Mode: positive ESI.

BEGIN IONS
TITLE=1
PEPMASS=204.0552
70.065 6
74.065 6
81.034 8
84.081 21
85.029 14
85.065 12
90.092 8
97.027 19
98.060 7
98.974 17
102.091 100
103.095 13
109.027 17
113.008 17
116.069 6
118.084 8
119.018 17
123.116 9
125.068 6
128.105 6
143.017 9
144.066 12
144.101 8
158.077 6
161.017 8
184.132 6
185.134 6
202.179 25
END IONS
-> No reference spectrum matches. Formula: undetermined. Low-mass fragments fit 85.029 C4H5O2+, 84.081 C5H10N+, 70.065 C4H8N+. Commonly read as 84.081 (lysine or pipecolate immonium), though other structures fit. RT = 0.2 min

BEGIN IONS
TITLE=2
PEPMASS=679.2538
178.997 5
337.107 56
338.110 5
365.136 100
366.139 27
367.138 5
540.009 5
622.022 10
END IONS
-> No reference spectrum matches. Candidate ion formulas, none certain: C40H39O10+ 0.12. RT = 0.1 min

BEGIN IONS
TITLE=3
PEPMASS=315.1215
105.033 48 C7H5O+ benzoyl
106.037 5
130.999 2
149.059 100 C9H9O2+
150.062 12
END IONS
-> [M+H]+ of C18H18O5, probably Diethylene glycol dibenzoate, O=C(OCCOCCOC(=O)c1ccccc1)c1ccccc1. This scan alone may not settle the call. RT = 0.0 min.
Ranked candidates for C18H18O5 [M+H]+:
82% Diethylene glycol dibenzoate, O=C(OCCOCCOC(=O)c1ccccc1)c1ccccc1
18% not listed

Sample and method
Acquired on: maXis
Dose: high
Material: swab
Study: International Space Station Swab Testing - Maxis
Repository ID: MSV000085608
